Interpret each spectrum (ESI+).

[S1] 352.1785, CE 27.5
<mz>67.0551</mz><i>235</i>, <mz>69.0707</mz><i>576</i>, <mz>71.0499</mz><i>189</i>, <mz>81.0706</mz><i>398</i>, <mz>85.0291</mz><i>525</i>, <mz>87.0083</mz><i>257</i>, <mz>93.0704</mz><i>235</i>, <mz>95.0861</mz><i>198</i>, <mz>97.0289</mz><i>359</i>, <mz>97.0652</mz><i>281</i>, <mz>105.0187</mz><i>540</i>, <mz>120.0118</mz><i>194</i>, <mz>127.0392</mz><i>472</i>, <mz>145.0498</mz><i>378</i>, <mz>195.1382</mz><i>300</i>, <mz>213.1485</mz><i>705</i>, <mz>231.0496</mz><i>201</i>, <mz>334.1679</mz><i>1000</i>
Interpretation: Precursor loses H2O to 334.1679. Fragments with one fitting formula: 145.0498 C6H9O4+, 127.0392 C6H7O3+, 105.0187 C3H5O4+, 97.0652 C6H9O+, 97.0289 C5H5O2+, 95.0861 C7H11+, 93.0704 C7H9+, 87.0083 C3H3O3+, 85.0291 C4H5O2+, 81.0706 C6H9+. No formula scored well. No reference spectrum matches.

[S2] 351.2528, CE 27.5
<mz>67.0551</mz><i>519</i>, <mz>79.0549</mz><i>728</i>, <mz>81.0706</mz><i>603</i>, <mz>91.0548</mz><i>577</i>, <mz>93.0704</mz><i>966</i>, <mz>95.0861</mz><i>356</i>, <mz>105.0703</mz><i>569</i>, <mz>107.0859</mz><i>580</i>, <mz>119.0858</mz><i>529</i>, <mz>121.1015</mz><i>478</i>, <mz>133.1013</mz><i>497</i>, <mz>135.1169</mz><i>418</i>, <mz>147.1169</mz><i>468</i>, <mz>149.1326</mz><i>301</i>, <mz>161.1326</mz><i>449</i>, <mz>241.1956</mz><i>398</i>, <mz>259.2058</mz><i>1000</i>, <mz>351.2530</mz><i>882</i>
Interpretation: Likely formula C21H34O4 ([M+H]+, ion C21H35O4+).
Peaks:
67.0551 = C5H7+
79.0549 = C6H7+
81.0706 = C6H9+
91.0548 = C7H7+
93.0704 = C7H9+
95.0861 = C7H11+
105.0703 = C8H9+
107.0859 = C8H11+
119.0858 = C9H11+
121.1015 = C9H13+
133.1013 = C10H13+
135.1169 = C10H15+
147.1169 = C11H15+
149.1326 = C11H17+
161.1326 = C12H17+
241.1956 = C18H25+
259.2058 = C18H27O+ (C3H8O3 lost)
351.2530 = C21H35O4+ precursor

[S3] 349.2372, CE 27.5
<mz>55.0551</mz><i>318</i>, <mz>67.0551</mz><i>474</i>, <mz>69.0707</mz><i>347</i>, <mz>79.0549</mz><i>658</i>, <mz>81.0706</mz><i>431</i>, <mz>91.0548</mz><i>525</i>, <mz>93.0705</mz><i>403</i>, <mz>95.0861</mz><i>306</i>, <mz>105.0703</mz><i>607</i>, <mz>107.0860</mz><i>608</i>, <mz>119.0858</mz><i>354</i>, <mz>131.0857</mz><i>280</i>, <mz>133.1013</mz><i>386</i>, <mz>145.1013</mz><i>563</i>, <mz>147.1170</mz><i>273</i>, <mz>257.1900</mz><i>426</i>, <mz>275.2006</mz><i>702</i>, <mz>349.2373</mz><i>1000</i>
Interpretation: A weak lead: MG 18:4;O, C21H34O5, [M+H-H2O]+.
Peaks:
55.0551 = C4H7+
67.0551 = C5H7+
69.0707 = C5H9+
79.0549 = C6H7+
81.0706 = C6H9+
91.0548 = C7H7+
93.0705 = C7H9+
95.0861 = C7H11+
105.0703 = C8H9+
107.0860 = C8H11+
119.0858 = C9H11+
131.0857 = C10H11+
133.1013 = C10H13+
145.1013 = C11H13+
147.1170 = C11H15+
257.1900 = C18H25O+ (C3H8O3 lost)
275.2006 = C18H27O2+ (C3H6O2 lost)
349.2373 = C21H33O4+ precursor

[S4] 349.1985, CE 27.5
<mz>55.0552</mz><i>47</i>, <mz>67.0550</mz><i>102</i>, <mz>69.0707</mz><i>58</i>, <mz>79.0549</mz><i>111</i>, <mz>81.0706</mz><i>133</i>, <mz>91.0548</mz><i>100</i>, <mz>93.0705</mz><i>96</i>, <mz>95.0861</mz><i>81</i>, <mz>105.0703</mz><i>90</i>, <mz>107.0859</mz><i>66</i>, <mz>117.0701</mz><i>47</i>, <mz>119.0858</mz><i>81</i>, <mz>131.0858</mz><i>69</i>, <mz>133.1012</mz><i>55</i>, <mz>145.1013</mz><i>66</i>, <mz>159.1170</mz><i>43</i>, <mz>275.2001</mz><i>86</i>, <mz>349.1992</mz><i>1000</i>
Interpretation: Likely formula C18H30O5 ([M+Na]+, ion C18H30NaO5+).
Peaks:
55.0552 = C4H7+
67.0550 = C5H7+
69.0707 = C5H9+
79.0549 = C6H7+
81.0706 = C6H9+
91.0548 = C7H7+
93.0705 = C7H9+
95.0861 = C7H11+
105.0703 = C8H9+
107.0859 = C8H11+
117.0701 = C9H9+
119.0858 = C9H11+
131.0858 = C10H11+
133.1012 = C10H13+
145.1013 = C11H13+
159.1170 = C12H15+
349.1992 = C18H30NaO5+ precursor

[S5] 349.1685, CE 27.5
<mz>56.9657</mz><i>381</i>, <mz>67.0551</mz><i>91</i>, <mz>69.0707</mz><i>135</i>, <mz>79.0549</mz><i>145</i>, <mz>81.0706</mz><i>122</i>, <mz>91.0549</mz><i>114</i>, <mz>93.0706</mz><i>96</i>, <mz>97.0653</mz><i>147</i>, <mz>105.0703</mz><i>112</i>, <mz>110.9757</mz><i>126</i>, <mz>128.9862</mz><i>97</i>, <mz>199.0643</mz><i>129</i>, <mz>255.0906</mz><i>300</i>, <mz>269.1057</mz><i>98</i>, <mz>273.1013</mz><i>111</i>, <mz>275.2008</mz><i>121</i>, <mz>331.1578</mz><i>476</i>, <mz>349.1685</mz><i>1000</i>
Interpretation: Likely calcium adduct ion: CaC18H29O4+.

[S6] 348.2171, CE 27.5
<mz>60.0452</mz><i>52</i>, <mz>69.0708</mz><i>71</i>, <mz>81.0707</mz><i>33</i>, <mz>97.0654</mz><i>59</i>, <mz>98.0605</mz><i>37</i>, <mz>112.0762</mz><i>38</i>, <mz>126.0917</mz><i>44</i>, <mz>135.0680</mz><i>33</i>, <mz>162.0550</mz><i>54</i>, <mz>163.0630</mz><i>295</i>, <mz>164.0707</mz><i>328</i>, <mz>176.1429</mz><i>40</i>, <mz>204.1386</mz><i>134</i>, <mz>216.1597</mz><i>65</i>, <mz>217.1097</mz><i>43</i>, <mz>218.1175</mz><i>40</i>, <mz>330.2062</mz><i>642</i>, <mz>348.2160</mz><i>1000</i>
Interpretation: Likely formula C20H29NO4 ([M+H]+, ion C20H30NO4+).
Peaks:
60.0452 = C2H6NO+
69.0708 = C5H9+
81.0707 = C6H9+
97.0654 = C6H9O+
98.0605 = C5H8NO+
112.0762 = C6H10NO+
126.0917 = C7H12NO+
162.0550 = C9H8NO2+
163.0630 = C9H9NO2+•
164.0707 = C9H10NO2+
204.1386 = C13H18NO+
216.1597 = C11H22NO3+
218.1175 = C13H16NO2+
348.2160 = C20H30NO4+ precursor

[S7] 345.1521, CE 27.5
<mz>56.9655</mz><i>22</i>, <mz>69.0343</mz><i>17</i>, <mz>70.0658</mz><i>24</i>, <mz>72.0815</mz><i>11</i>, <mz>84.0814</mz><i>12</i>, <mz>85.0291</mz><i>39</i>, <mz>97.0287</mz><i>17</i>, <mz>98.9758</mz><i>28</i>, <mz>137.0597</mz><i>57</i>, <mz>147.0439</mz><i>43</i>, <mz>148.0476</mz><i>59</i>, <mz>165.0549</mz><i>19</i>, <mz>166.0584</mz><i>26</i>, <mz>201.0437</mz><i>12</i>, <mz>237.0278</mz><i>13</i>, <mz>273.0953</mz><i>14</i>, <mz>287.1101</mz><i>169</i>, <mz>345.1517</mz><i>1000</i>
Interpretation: Fragments with one fitting formula: 97.0287 C5H5O2+, 85.0291 C4H5O2+, 84.0814 C5H10N+, 70.0658 C4H8N+. No formula scored well. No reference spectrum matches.

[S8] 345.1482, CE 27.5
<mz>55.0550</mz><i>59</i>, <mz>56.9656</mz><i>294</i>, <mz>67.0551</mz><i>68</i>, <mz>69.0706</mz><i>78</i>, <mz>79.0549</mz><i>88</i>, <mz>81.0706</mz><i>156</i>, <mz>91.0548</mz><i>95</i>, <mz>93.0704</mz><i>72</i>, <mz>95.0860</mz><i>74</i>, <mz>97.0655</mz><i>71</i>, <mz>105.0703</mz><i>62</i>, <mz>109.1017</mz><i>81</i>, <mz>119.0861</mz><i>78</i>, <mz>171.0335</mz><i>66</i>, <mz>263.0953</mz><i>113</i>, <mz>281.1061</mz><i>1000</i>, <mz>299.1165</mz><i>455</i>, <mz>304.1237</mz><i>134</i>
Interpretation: Fragments with one fitting formula: 119.0861 C9H11+, 109.1017 C8H13+, 105.0703 C8H9+, 97.0655 C6H9O+, 95.0860 C7H11+, 93.0704 C7H9+, 91.0548 C7H7+, 81.0706 C6H9+, 79.0549 C6H7+. No formula scored well. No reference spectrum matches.

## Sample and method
Source given for the study: Boehmeria nivea
Acquired on: Q Exactive
Title: Reference metabolome of Boehmeria nivea, several tissues, redundant spectra removed
